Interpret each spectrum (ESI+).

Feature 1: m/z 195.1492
79.054 0.01 [C6H7+] / 81.070 0.02 [C6H9+] / 89.060 0.01 / 91.054 0.01 [C7H7+] / 93.070 0.05 [C7H9+] / 95.049 0.01 [C6H7O+] / 95.085 0.01 [C7H11+] / 97.065 0.01 [C6H9O+] / 99.044 0.01 / 105.070 0.01 [C8H9+] / 107.086 0.05 [C8H11+] / 109.065 0.01 [C7H9O+] / 109.101 0.01 [C8H13+] / 113.071 0.13 [C5H9N2O+] / 117.070 0.01 [C9H9+] / 119.086 0.02 [C9H11+] / 121.065 0.01 [C8H9O+] / 121.101 0.02 / 124.112 0.01 [C8H14N+] / 131.086 0.02 [C10H11+] / 133.101 0.01 / 135.044 0.01 / 135.080 0.12 / 135.117 0.08 [C10H15+] / 137.096 0.02 [C9H13O+] / 139.086 0.03 [C7H11N2O+] / 149.060 0.01 / 149.096 0.04 [C10H13O+] / 152.143 0.03 [C10H18N+] / 153.091 0.02 / 159.117 0.01 / 163.039 0.01 / 177.055 0.01 / 177.091 0.03 / 177.127 0.02 / 195.149 1.00 [C11H19N2O+ precursor]
Assignment: Ion formula probably C11H19N2O+. It comes off at 347 s.

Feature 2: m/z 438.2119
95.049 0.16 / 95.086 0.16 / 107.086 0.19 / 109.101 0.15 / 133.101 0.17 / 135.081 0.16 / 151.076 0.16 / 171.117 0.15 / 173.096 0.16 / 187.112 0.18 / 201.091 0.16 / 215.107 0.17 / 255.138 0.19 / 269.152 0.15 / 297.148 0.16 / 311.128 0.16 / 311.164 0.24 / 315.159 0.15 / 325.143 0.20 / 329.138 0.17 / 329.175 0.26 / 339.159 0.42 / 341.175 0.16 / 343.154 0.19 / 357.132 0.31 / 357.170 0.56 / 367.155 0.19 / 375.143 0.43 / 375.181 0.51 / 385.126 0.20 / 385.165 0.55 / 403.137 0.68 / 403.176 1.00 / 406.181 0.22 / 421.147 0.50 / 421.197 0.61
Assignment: Low-mass fragments fit 171.117 C13H15+, 151.076 C9H11O2+, 109.101 C8H13+, 107.086 C8H11+, 95.086 C7H11+, 95.049 C6H7O+. No formula scored well. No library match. It comes off at 345 s.

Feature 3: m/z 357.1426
81.070 0.03 / 83.049 0.03 / 93.070 0.04 / 95.049 0.05 [C6H7O+] / 95.086 0.05 [C7H11+] / 97.065 0.03 / 99.044 0.04 / 105.070 0.03 / 107.085 0.05 [C8H11+] / 109.065 0.04 [C7H9O+] / 111.080 0.03 / 119.086 0.03 / 121.065 0.11 [C8H9O+] / 121.101 0.03 / 123.080 0.03 / 125.096 0.04 / 133.101 0.03 / 135.080 0.03 / 147.080 0.03 / 149.096 0.03 / 151.075 0.03 / 153.091 0.03 / 159.117 0.03 / 161.096 0.03 / 173.096 0.03 / 175.112 0.03 / 199.096 0.03 / 281.126 0.35 [C15H18N2NaO2+] / 299.136 0.04 / 304.162 0.03 / 311.130 0.03 / 322.172 0.03 / 325.116 1.00 [C16H18N2NaO4+] / 339.122 0.05 / 339.165 0.04 / 357.141 0.57 [C17H22N2NaO5+ precursor]
Assignment: Likely formula C17H22N2O5 ([M+Na]+, ion C17H22N2NaO5+). Another ion of the same compound would help confirm this. It comes off at 355 s.

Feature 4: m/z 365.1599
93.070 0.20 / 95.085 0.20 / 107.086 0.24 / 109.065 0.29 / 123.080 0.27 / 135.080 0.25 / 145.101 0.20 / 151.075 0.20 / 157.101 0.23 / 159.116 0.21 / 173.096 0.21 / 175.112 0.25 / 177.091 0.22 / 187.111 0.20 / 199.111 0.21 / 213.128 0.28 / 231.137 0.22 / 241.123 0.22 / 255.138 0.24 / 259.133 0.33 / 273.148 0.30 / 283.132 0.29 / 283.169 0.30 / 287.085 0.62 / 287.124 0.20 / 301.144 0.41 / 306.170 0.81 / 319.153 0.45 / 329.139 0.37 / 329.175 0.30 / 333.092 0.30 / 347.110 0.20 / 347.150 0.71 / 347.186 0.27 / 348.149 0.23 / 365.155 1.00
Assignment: Mass differences fit H2O to 347.150, 2 H2O to 329.139, CH2O2 to 319.153, CH2O2 + H2O to 301.144. Low-mass fragments fit 159.116 C12H15+, 157.101 C12H13+, 151.075 C9H11O2+, 145.101 C11H13+, 109.065 C7H9O+, 107.086 C8H11+, 95.085 C7H11+, 93.070 C7H9+. No formula scored well. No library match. It comes off at 338 s.

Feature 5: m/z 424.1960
95.049 0.17 [C6H7O+] / 107.086 0.15 [C8H11+] / 109.101 0.14 [C8H13+] / 119.086 0.14 [C9H11+] / 121.065 0.14 [C8H9O+] / 123.080 0.14 / 133.101 0.13 / 157.101 0.16 [C12H13+] / 171.116 0.22 [C13H15+] / 175.075 0.14 [C11H11O2+] / 203.107 0.15 [C13H15O2+] / 237.127 0.14 / 241.123 0.16 [C16H17O2+] / 255.138 0.14 [C17H19O2+] / 283.132 0.18 [C18H19O3+] / 287.128 0.16 [C17H19O4+] / 297.149 0.20 [C19H21O3+] / 299.164 0.16 [C19H23O3+] / 301.143 0.29 [C18H21O4+] / 315.159 0.20 [C19H23O4+] / 325.143 0.35 [C20H21O4+] / 329.139 0.20 [C19H21O5+] / 343.154 0.49 [C20H23O5+] / 343.191 0.17 / 353.137 0.17 [C21H21O5+] / 361.127 0.19 / 361.166 0.42 / 371.149 0.55 [C21H23O6+] / 371.187 0.17 / 389.121 0.28 / 389.160 1.00 [C21H25O7+] / 389.198 0.19 / 406.094 0.16 / 407.132 0.16 / 407.172 0.75 / 424.200 0.38 [C21H30NO8+ precursor]
Assignment: Likely formula C21H26O8 ([M+NH4]+, ion C21H30NO8+). It comes off at 336 s.

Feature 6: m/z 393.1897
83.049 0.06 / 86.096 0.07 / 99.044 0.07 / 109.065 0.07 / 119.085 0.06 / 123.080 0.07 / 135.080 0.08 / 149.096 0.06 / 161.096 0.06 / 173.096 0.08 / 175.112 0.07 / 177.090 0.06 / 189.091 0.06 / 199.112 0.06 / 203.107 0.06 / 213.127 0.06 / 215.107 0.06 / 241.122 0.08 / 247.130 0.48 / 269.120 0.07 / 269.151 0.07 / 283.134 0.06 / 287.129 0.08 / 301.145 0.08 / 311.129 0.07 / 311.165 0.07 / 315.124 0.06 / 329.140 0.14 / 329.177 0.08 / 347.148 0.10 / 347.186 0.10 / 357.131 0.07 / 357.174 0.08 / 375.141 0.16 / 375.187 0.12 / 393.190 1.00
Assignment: Mass differences fit C2H6O to 347.148, C6H12O6 to 213.127. Low-mass fragments fit 149.096 C10H13O+, 119.085 C9H11+, 109.065 C7H9O+, 99.044 C5H7O2+, 86.096 C5H12N+, 83.049 C5H7O+. No formula scored well. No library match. It comes off at 340 s.

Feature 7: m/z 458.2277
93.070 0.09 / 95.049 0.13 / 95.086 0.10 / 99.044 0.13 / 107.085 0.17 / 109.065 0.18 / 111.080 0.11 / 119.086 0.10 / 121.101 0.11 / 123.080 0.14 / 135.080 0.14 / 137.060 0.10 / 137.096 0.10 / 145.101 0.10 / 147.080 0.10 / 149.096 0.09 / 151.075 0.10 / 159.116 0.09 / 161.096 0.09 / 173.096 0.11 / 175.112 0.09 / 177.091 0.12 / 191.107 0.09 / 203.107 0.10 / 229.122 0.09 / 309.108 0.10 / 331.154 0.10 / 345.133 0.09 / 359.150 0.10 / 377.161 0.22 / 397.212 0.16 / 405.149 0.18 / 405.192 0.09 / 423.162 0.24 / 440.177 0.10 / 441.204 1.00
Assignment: Low-mass fragments fit 159.116 C12H15+, 151.075 C9H11O2+, 149.096 C10H13O+, 145.101 C11H13+, 137.096 C9H13O+, 137.060 C8H9O2+, 119.086 C9H11+, 111.080 C7H11O+, 109.065 C7H9O+, 107.085 C8H11+, 99.044 C5H7O2+, 95.086 C7H11+, 95.049 C6H7O+, 93.070 C7H9+. No formula scored well. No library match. It comes off at 347 s.

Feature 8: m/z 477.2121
81.070 0.11 [C6H9+] / 99.044 0.10 [C5H7O2+] / 119.086 0.11 [C9H11+] / 121.101 0.11 / 123.080 0.11 / 145.101 0.10 [C11H13+] / 147.081 0.12 [C10H11O+] / 149.096 0.11 [C10H13O+] / 151.075 0.10 [C9H11O2+] / 159.080 0.10 [C11H11O+] / 161.095 0.12 [C11H13O+] / 173.059 0.12 [C11H9O2+] / 175.075 0.21 [C11H11O2+] / 187.076 0.11 [C12H11O2+] / 225.092 0.22 [C15H13O2+] / 251.107 0.43 [C17H15O2+] / 253.086 0.10 [C16H13O3+] / 269.118 0.14 [C17H17O3+] / 279.101 0.11 / 293.154 0.28 [C20H21O2+] / 297.112 0.12 [C18H17O4+] / 311.162 0.13 / 321.149 0.39 / 325.143 0.10 [C20H21O4+] / 339.159 0.27 [C21H23O4+] / 349.143 0.15 [C22H21O4+] / 367.153 0.50 [C22H23O5+] / 381.171 0.13 [C23H25O5+] / 385.164 1.00 [C22H25O6+] / 389.159 0.11 [C21H25O7+] / 395.185 0.24 [C24H27O5+] / 413.201 0.17 / 423.179 0.14 [C25H27O6+] / 441.191 0.30 [C25H29O7+] / 459.204 0.90 / 477.214 0.58 [C25H33O9+ precursor]
Assignment: Likely formula C25H32O9 ([M+H]+, ion C25H33O9+). It comes off at 352 s.

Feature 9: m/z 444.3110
83.049 0.03 [C5H7O+] / 95.049 0.03 [C6H7O+] / 99.044 0.03 [C5H7O2+] / 107.086 0.03 [C8H11+] / 109.065 0.04 [C7H9O+] / 119.086 0.03 [C9H11+] / 121.101 0.03 / 123.080 0.03 / 126.127 0.03 [C8H16N+] / 133.101 0.03 / 139.075 0.03 [C8H11O2+] / 149.096 0.03 [C10H13O+] / 161.096 0.02 [C11H13O+] / 167.070 0.03 [C9H11O3+] / 179.107 0.03 [C11H15O2+] / 181.086 0.03 [C10H13O3+] / 187.112 0.03 [C13H15O+] / 203.106 0.03 [C13H15O2+] / 205.086 0.03 [C12H13O3+] / 257.117 0.03 [C16H17O3+] / 261.149 0.03 [C16H21O3+] / 265.159 0.18 / 283.169 0.09 [C19H23O2+] / 289.142 0.03 [C17H21O4+] / 335.148 0.07 / 345.132 0.03 / 345.170 0.03 / 363.143 0.09 / 381.152 0.07 / 391.129 0.04 / 391.180 0.04 / 409.139 0.05 / 409.186 0.06 / 426.160 0.03 / 426.300 0.11 [C27H40NO3+] / 444.311 1.00 [C27H42NO4+ precursor]
Assignment: Ion formula probably C27H42NO4+. It comes off at 339 s.

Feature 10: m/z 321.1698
81.070 0.11 [C6H9+] / 93.070 0.10 [C7H9+] / 95.086 0.12 [C7H11+] / 99.044 0.12 [C5H7O2+] / 105.070 0.13 [C8H9+] / 107.086 0.14 [C8H11+] / 109.065 0.20 [C7H9O+] / 119.085 0.12 [C9H11+] / 123.080 0.13 / 131.085 0.10 [C10H11+] / 133.101 0.12 / 135.080 0.12 / 151.075 0.15 [C9H11O2+] / 159.081 0.13 [C11H11O+] / 159.117 0.13 [C12H15+] / 161.096 0.13 [C11H13O+] / 164.071 0.16 / 173.096 0.13 [C12H13O+] / 177.091 0.10 [C11H13O2+] / 185.129 0.16 / 187.112 0.14 [C13H15O+] / 189.127 0.14 [C13H17O+] / 207.137 0.14 [C13H19O2+] / 215.143 0.12 [C15H19O+] / 229.097 0.30 / 229.122 0.11 [C15H17O2+] / 243.137 0.16 / 246.112 0.19 / 257.116 0.12 / 257.154 0.13 [C17H21O2+] / 261.147 0.15 / 275.164 0.13 [C17H23O3+] / 285.149 0.15 [C18H21O3+] / 303.126 0.18 / 303.159 0.29 [C18H23O4+] / 321.168 1.00 [C18H25O5+ precursor]
Assignment: The ion is C18H25O5+. It comes off at 353 s.

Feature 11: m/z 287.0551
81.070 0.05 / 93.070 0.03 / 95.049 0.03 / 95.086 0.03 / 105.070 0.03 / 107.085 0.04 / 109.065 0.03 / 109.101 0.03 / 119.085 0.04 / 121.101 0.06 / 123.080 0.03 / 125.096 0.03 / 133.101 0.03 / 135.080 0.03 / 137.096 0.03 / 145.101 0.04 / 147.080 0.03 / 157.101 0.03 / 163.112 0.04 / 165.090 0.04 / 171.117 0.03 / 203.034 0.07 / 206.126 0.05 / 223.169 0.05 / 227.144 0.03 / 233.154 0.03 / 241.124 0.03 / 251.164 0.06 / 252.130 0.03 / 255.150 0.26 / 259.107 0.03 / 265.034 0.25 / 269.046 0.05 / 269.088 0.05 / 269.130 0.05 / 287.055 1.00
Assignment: Low-mass fragments fit 81.070 C6H9+. No formula scored well. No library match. It comes off at 356 s.

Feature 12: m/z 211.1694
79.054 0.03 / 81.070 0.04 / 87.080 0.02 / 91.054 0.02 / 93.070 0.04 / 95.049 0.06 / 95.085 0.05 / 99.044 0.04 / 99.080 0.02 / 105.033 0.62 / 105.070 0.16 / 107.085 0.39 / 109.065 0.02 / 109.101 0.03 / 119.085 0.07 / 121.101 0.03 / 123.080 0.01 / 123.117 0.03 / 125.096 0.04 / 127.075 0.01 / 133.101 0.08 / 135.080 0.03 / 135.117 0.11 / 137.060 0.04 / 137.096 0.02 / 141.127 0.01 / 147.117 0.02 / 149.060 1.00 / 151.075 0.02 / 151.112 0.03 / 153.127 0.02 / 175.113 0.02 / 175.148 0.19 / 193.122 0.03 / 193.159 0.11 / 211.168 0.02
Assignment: Likely formula C13H22O2 ([M+H]+, ion C13H23O2+). It comes off at 345 s.

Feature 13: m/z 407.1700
95.049 0.30 [C6H7O+] / 107.085 0.50 [C8H11+] / 109.065 0.40 [C7H9O+] / 109.101 0.30 [C8H13+] / 119.085 0.29 [C9H11+] / 123.080 0.36 / 125.060 0.30 [C7H9O2+] / 133.101 0.29 / 135.080 0.29 / 145.101 0.43 [C11H13+] / 147.080 0.36 [C10H11O+] / 149.096 0.34 [C10H13O+] / 159.081 0.34 [C11H11O+] / 161.096 0.31 [C11H13O+] / 187.112 0.30 [C13H15O+] / 199.112 0.32 [C14H15O+] / 203.107 0.33 [C13H15O2+] / 211.112 0.33 [C15H15O+] / 239.143 0.29 [C17H19O+] / 255.139 0.41 / 283.133 0.50 [C18H19O3+] / 297.148 0.46 [C19H21O3+] / 301.143 0.44 [C18H21O4+] / 315.158 0.37 [C19H23O4+] / 325.144 0.42 [C20H21O4+] / 325.180 0.32 / 329.139 0.37 / 343.154 0.75 [C20H23O5+] / 343.190 0.38 / 361.165 0.63 [C20H25O6+] / 371.147 0.76 / 371.194 0.41 / 372.150 0.29 / 389.156 1.00 / 389.198 0.55 / 390.153 0.40
Assignment: Likely formula C21H26O8 ([M+H]+, ion C21H27O8+). It comes off at 341 s.

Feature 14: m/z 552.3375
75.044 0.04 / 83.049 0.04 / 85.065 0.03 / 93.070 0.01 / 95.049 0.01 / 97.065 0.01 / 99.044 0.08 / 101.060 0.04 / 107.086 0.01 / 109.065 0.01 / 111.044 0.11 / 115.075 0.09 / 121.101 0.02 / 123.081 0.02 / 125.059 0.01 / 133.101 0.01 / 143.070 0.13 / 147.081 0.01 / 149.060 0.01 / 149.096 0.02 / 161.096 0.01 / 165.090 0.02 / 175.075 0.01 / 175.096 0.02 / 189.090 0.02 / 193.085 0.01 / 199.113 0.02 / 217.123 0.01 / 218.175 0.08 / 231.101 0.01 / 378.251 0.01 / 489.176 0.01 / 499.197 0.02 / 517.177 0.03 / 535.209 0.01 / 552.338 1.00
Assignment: Candidate ion formulas, none certain: C26H50NO11+ 0.80. Assuming C26H50NO11+: main product ions: 231.101 C14H15O3+, 218.175 C11H24NO3+, 217.123 C14H17O2+, 199.113 C14H15O+, 189.090 C12H13O2+, 175.096 C8H15O4+, 175.075 C11H11O2+, 165.090 C10H13O2+, 161.096 C11H13O+, 149.096 C10H13O+, 149.060 C9H9O2+, 147.081 C10H11O+, 143.070 C7H11O3+, 125.059 C7H9O2+, 115.075 C6H11O2+, 111.044 C6H7O2+, 109.065 C7H9O+, 107.086 C8H11+, 101.060 C5H9O2+, 99.044 C5H7O2+, 97.065 C6H9O+, 95.049 C6H7O+, 93.070 C7H9+, 85.065 C5H9O+, 83.049 C5H7O+, 75.044 C3H7O2+. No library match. It comes off at 340 s.

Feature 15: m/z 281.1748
85.065 0.35 [C5H9O+] / 93.070 0.32 [C7H9+] / 95.049 0.29 [C6H7O+] / 95.085 0.28 [C7H11+] / 97.065 0.26 [C6H9O+] / 99.044 0.28 [C5H7O2+] / 105.070 0.26 [C8H9+] / 107.086 0.40 [C8H11+] / 109.065 0.32 [C7H9O+] / 119.086 0.30 [C9H11+] / 121.101 0.37 / 123.080 0.41 / 125.096 0.26 [C8H13O+] / 133.101 0.27 / 135.080 0.29 / 137.060 0.29 [C8H9O2+] / 137.096 0.24 [C9H13O+] / 139.076 0.25 [C8H11O2+] / 151.075 0.23 [C9H11O2+] / 153.091 0.30 [C9H13O2+] / 161.096 0.27 [C11H13O+] / 165.091 0.24 [C10H13O2+] / 175.112 0.40 [C12H15O+] / 181.122 0.24 [C11H17O2+] / 189.127 0.34 [C13H17O+] / 203.107 0.37 [C13H15O2+] / 217.123 0.58 [C14H17O2+] / 217.170 1.00 / 221.117 0.46 [C13H17O3+] / 235.132 0.43 [C14H19O3+] / 235.181 0.70 / 245.117 0.40 / 245.154 0.36 [C16H21O2+] / 263.128 0.85 / 263.164 0.67 [C16H23O3+] / 281.176 1.00 [C16H25O4+ precursor]
Assignment: The ion is C16H25O4+. It comes off at 347 s.

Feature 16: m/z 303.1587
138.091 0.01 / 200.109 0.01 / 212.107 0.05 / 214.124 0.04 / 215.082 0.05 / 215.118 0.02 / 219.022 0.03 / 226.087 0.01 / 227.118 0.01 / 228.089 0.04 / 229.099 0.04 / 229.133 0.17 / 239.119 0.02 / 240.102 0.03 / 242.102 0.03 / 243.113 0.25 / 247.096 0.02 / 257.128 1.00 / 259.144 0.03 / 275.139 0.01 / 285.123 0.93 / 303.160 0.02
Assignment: Reads as metal adduct ion. It comes off at 355 s.

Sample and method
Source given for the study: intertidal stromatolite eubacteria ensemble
Acquired on: Q Exactive
This injection: site: S8; method: C18 reverse phase, positive ESI, Q Exactive; setting: stromatolite barrage pool; extract: methanol (100%); material: pool water (dissolved organic matter)
Data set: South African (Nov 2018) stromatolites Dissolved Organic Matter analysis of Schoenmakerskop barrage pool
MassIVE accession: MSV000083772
